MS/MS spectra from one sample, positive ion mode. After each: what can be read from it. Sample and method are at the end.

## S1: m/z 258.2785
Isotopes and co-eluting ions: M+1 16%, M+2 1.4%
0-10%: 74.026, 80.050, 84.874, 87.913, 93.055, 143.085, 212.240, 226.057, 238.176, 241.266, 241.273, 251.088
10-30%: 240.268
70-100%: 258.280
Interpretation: Best ion formula, uncertain: C16H36NO+. A better scan would help confirm this. tR 7.9 min. Energy setting: 15.

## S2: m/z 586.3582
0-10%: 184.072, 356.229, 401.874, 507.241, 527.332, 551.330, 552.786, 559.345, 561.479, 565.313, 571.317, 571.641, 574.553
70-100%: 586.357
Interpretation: Reads as multiply charged ion. This ion alone may not settle the call. The spectrum may be mixed. tR 8.0 min. Energy setting: 15.

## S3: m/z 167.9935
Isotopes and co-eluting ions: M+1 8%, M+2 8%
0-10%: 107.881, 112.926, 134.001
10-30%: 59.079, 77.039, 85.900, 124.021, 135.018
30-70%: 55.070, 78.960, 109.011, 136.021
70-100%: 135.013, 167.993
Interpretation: Tentatively 2-Mercaptobenzothiazole, Sc1nc2ccccc2s1 (C7H5NS2, [M+H]+). A better scan would help confirm this. tR 7.6 min. Energy setting: 15.
Ranked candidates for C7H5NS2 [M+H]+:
2-Mercaptobenzothiazole, Sc1nc2ccccc2s1 54%
none of these 46%
Annotated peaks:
167.993 C7H6NS2+ (precursor)
136.021 C7H6NS+ (S lost)
135.013 C7H5NS+•
124.021 C6H6NS+ (CS lost)
109.011 C6H5S+ (CHNS lost)
77.039 C6H5+ (CHNS2 lost)

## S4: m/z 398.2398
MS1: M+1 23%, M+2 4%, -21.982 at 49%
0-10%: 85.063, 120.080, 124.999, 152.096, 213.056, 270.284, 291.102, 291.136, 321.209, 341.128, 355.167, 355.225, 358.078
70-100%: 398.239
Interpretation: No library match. Formula: undetermined. tR 7.9 min. Energy setting: 15.

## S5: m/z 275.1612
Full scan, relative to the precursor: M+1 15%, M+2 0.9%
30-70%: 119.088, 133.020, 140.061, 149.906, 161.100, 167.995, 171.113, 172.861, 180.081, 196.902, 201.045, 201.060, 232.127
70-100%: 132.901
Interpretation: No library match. Formula: undetermined. tR 7.8 min. Energy setting: 15.

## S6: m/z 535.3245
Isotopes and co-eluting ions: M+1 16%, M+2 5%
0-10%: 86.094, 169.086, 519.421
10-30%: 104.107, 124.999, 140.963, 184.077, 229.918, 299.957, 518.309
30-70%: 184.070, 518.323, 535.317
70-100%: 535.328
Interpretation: Reads as multiply charged ion. This ion alone may not settle the call. tR 7.5 min. Energy setting: 15.

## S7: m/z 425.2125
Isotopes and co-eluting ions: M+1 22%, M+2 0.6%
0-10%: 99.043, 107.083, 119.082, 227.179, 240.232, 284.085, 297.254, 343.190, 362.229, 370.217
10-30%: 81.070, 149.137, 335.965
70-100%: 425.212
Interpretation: Best ion formula, uncertain: C20H34NaO8+. tR 7.6 min. Energy setting: 15.

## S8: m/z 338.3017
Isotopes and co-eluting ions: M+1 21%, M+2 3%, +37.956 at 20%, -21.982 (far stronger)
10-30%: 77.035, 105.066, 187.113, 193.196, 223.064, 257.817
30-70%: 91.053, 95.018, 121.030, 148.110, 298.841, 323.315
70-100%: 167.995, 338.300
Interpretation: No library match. Formula: undetermined. tR 7.9 min. Energy setting: 15.

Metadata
MS platform: Waters SYNAPT G2-S
